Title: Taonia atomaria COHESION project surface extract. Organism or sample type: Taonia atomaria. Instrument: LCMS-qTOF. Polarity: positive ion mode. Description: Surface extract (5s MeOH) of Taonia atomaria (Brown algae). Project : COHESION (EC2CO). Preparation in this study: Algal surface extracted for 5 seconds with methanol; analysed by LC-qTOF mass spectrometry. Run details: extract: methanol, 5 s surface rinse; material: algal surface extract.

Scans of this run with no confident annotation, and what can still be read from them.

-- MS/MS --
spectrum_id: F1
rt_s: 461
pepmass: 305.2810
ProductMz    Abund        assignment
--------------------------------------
55.0543      3            C4H7+
57.0700      29           C4H9+
71.0856      4            C5H11+
81.0706      3            C6H9+
85.1008      3            C6H13+
136.0900     5
137.0961     59           C9H13O+
151.1121     3            C10H15O+
163.1110     3            C11H15O+
165.1280     3            C11H17O+
222.9692     3
238.9168     3
241.0036     3
305.2838     100          C21H37O+ precursor
Likely formula C21H36O ([M+H]+, ion C21H37O+).

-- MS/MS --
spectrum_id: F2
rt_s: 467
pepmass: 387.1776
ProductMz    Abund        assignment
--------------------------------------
57.0337      3
69.0335      12           C4H5O+
83.0494      5            C5H7O+
85.0283      6            C4H5O2+
91.0542      3
93.0700      9            C7H9+
105.0700     100          C8H9+
106.0736     9
111.0438     5            C6H7O2+
121.0646     35           C8H9O+
122.0682     3
129.0545     4            C6H9O3+
203.1248     6
329.0672     3
Likely formula C22H26O6 ([M+H]+, ion C22H27O6+).
Chance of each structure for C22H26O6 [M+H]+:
  Cc1ccc(C2OC3COC(c4ccc(C)cc4)OC3C(C(O)CO)O2)cc1 (34%)
  Cc1ccccc1C1(C)OC2COC(c3ccccc3)OC2C(C(O)CO)O1 (11%)
  Cc1ccc(C2OCC(C(O)C(O)C3COC(c4ccc(C)cc4)O3)O2)cc1 (6%)
  CC1(c2ccccc2)OC2COC(C)(c3ccccc3)OC2C(C(O)CO)O1 (5%)
  Cc1ccc(C2OCC(C3OC(c4ccc(C)cc4)OC3C(O)CO)O2)cc1 (4%)
  other (40%)

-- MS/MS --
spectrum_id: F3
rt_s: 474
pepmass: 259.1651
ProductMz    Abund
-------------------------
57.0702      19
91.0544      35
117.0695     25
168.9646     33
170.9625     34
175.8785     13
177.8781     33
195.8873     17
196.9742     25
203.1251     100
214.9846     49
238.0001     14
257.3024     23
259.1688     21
Best ion formula, uncertain: C15H24NaO2+. This ion alone may not settle the call. Much of the strong signal is not assigned to this ion.

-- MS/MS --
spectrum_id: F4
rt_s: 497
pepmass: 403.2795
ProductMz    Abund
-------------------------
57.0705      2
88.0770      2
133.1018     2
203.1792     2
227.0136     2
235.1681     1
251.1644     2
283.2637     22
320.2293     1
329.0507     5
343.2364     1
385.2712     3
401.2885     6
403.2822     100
Mass differences fit H2O to 385.2712. Tentative formulas, best first: C25H39O4+ (score 0.61, explains 48%). If C25H39O4+: peaks explained: 283.2637 C18H35O2+, 251.1644 C15H23O3+, 235.1681 C15H23O2+, 203.1792 C15H23+, 133.1018 C10H13+, 57.0705 C4H9+. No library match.

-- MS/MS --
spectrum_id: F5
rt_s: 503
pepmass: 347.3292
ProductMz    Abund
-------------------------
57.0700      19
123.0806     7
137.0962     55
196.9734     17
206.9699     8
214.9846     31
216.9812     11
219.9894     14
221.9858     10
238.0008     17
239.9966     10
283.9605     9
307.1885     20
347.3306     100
Low-mass fragments fit 123.0806 C8H11O+, 57.0700 C4H9+. Formula: undetermined. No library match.

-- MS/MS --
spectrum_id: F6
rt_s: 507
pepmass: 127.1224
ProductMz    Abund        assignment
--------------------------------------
46.0662      5
55.0546      31           C4H7+
57.0701      45           C4H9+
59.0602      3
69.0337      3
72.0810      100          C4H10N+
73.0834      5
81.0697      4
85.0764      12           C4H9N2+
86.9906      2
88.0753      5
99.0941      6
127.1234     21           C7H15N2+ precursor
Likely formula C7H14N2 ([M+H]+, ion C7H15N2+).

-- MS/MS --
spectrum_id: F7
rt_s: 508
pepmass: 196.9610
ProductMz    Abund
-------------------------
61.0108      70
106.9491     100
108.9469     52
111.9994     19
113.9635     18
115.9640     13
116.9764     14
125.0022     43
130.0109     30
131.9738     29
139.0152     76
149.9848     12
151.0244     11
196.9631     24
Formula: undetermined. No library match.

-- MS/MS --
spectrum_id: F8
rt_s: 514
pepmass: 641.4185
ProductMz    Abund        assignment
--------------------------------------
121.1013     33           C9H13+
143.0865     24           C11H11+
149.0962     42           C10H13O+
157.1015     33           C12H13+
159.1162     28           C12H15+
183.1180     24
197.1313     23           C15H17+
203.1429     48           C14H19O+
207.1371     20           C13H19O2+
215.1418     30           C15H19O+
221.1541     100          C14H21O2+
364.2401     23           C25H32O2+•
549.3578     78           C35H49O5+
641.4249     42           C42H57O5+ precursor
The ion is C42H57O5+.
Chance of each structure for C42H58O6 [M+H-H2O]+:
  Fucoxanthin, CC(=O)OC1CC(C)(C)C(=C=CC(C)=CC=CC(C)=CC=CC=C(C)C=CC=C(C)C(=O)CC23OC2(C)CC(O)CC3(C)C)C(C)(O)C1 (23%)
  other (77%)

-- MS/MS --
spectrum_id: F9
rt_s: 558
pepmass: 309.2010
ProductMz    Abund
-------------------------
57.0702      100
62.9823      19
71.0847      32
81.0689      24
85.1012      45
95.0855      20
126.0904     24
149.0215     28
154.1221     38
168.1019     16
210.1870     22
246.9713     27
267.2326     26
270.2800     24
Low-mass fragments fit 95.0855 C7H11+, 85.1012 C6H13+, 71.0847 C5H11+, 57.0702 C4H9+. Formula: undetermined. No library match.

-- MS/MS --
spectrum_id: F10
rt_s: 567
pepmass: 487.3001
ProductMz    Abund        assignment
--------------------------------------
81.0694      4            C6H9+
89.0593      4
93.0700      4
121.1006     4            C9H13+
135.1162     7            C10H15+
427.2811     100          C25H40NaO4+
428.2851     25
Likely formula C27H44O6 ([M+Na]+, ion C27H44NaO6+). This scan alone may not settle the call.

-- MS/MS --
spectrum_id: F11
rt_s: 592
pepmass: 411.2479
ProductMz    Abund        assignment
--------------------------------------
57.0696      54           C4H9+
71.0864      26           C5H11+
81.0692      25           C6H9+
89.0595      58
127.1219     21
173.1313     20
204.9818     21
222.9907     51
241.0032     78
259.0126     50
351.2302     27           C22H32NaO2+
369.2399     100          C22H34NaO3+
371.2559     31
373.2332     29           C21H34NaO4+
Best ion formula, uncertain: C24H36NaO4+.

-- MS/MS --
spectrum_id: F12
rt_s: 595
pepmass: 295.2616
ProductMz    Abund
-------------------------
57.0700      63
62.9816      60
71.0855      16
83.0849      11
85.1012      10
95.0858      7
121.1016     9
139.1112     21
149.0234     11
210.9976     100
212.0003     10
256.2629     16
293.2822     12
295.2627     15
Low-mass fragments fit 121.1016 C9H13+, 95.0858 C7H11+, 85.1012 C6H13+, 83.0849 C6H11+, 71.0855 C5H11+, 57.0700 C4H9+. Formula: undetermined. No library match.

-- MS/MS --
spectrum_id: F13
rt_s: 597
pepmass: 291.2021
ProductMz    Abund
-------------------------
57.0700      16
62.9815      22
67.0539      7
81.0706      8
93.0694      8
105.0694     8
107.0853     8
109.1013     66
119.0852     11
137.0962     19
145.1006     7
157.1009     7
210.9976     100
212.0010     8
Low-mass fragments fit 107.0853 C8H11+, 93.0694 C7H9+, 81.0706 C6H9+, 67.0539 C5H7+, 57.0700 C4H9+. Formula: undetermined. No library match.

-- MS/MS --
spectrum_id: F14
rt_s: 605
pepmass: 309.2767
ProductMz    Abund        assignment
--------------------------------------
57.0700      100          C4H9+
71.0854      10           C5H11+
83.0860      7            C6H11+
85.1011      15           C6H13+
95.0851      9            C7H11+
97.1019      6            C7H13+
109.1009     6            C8H13+
112.1117     6
121.1009     23           C9H13+
137.0954     7            C9H13O+
140.1061     16
151.1113     7            C10H15O+
154.1226     11
309.2779     25           C20H37O2+ precursor
Likely formula C20H36O2 ([M+H]+, ion C20H37O2+).

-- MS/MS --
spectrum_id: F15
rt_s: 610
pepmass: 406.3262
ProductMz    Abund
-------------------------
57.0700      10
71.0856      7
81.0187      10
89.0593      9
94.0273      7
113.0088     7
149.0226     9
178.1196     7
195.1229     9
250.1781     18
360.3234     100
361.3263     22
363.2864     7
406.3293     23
The ion is C25H44NO3+. This scan alone may not settle the call.

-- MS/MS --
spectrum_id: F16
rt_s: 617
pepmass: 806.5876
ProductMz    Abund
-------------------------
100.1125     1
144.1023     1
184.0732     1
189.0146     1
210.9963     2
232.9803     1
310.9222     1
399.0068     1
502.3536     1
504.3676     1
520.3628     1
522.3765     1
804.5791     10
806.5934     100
Best ion formula, uncertain: C50H80NO7+. This scan alone may not settle the call.

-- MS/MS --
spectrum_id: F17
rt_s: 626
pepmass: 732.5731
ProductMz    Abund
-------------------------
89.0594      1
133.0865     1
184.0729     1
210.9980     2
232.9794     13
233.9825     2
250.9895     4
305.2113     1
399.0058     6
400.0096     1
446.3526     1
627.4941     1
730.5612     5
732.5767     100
Low-mass fragments fit 133.0865 C6H13O3+, 89.0594 C4H9O2+. Formula: undetermined. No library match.

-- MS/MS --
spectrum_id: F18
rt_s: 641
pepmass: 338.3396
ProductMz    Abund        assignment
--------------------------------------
55.0543      37           C4H7+
57.0701      100          C4H9+
69.0699      76           C5H9+
71.0857      43           C5H11+
81.0700      26           C6H9+
83.0853      65           C6H11+
85.1014      25           C6H13+
95.0854      28           C7H11+
97.1012      50           C7H13+
100.0760     18           C5H10NO+
109.1011     17           C8H13+
111.1170     20           C8H15+
114.0914     21           C6H12NO+
135.1163     18           C10H15+
Likely the lipid FA 22:1 amide (C22H43NO, [M+H]+). This scan alone may not settle the call.

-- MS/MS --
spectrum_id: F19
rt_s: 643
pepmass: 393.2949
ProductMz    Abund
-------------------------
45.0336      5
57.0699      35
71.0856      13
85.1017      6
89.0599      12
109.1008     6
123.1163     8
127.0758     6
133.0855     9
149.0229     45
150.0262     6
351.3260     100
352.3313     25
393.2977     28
Best ion formula, uncertain: C22H42NaO4+.

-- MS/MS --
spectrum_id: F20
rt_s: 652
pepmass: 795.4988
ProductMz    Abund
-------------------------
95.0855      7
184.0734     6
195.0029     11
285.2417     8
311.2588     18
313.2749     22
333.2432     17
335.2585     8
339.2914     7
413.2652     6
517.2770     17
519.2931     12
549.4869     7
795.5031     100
Low-mass fragments fit 95.0855 C7H11+. Formula: undetermined. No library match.

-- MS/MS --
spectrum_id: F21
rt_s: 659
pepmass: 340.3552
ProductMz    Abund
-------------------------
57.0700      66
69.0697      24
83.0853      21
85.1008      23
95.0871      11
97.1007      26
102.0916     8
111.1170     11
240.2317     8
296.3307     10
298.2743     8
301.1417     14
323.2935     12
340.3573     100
Tentative formulas, best first: C22H46NO+ (score 0.75, explains 70%). The first would be C22H45NO as [M+H]+. If C22H46NO+: assigned ions: 296.3307 C20H42N+, 240.2317 C15H30NO+, 111.1170 C8H15+, 102.0916 C5H12NO+, 97.1007 C7H13+, 85.1008 C6H13+, 83.0853 C6H11+, 69.0697 C5H9+, 57.0700 C4H9+. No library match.

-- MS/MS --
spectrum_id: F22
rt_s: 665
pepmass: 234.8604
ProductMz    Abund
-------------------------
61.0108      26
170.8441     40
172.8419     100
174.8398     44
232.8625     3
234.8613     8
Reads as inorganic or metal-containing ion.

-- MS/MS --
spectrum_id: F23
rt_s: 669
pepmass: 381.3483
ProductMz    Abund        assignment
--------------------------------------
57.0701      98           C4H9+
71.0856      28           C5H11+
81.0698      28           C6H9+
83.0863      23           C6H11+
85.1014      28           C6H13+
95.0858      34           C7H11+
97.1013      41           C7H13+
109.1011     33           C8H13+
135.1167     28           C10H15+
147.1174     31           C11H15+
149.1314     25
161.1324     22           C12H17+
340.3571     100
341.3623     26
Best ion formula, uncertain: C28H45+. This spectrum alone may not be enough to confirm it.

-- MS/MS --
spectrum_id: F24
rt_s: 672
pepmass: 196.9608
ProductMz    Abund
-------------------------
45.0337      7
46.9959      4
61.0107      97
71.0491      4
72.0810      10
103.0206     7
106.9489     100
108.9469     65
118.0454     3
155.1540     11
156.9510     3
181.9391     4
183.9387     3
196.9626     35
Formula: undetermined. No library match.

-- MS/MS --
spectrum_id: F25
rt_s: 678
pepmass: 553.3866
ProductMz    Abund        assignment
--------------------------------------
89.0592      3
133.0857     3
263.1982     7            C15H28NaO2+
313.1808     100          C15H30NaO3S+
314.1840     15
315.1770     4
553.3895     20           C30H58NaO5S+ precursor
Likely formula C30H58O5S ([M+Na]+, ion C30H58NaO5S+).
Chance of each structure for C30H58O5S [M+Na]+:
  Didodecyl 3,3'-sulphinylbispropionate, CCCCCCCCCCCCOC(=O)CC[S+]([O-])CCC(=O)OCCCCCCCCCCCC (37%)
  other (63%)

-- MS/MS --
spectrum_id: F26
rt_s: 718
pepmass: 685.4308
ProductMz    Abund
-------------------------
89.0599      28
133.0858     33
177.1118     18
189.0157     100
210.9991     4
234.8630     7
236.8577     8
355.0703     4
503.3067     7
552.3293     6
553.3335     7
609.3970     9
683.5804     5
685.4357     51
Best ion formula, uncertain: C42H63NaO4P+. This ion alone may not settle the call.

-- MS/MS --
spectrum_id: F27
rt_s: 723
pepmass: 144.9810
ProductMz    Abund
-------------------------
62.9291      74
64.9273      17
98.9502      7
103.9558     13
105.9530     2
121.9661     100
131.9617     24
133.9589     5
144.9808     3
Reads as inorganic or metal-containing ion.

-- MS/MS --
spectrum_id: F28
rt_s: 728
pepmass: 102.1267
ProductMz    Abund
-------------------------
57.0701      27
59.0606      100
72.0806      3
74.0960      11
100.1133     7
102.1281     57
The ion is C6H16N+. This scan alone may not settle the call. Much of the strong signal is not assigned to this ion.

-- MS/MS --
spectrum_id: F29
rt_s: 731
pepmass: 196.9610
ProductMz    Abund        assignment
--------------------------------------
46.9952      4
57.0700      2
61.0108      83           C2H5S+
62.0186      59
63.0268      3
71.0493      4
72.0811      11
106.9492     100          C2H4Br+
108.9471     54
118.0445     3
154.9522     9            C3H8BrS+
156.9504     3
181.9393     4
196.9631     40           C5H10BrOS+ precursor
Best ion formula, uncertain: C5H10BrOS+.
Chance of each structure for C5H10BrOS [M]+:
  C[S+](C)CC(=O)CBr (in silico) (5%)
  CC(Br)C(=O)[S+](C)C (in silico) (4%)
  CC(=O)C(Br)[S+](C)C (in silico) (3%)
  other (88%)
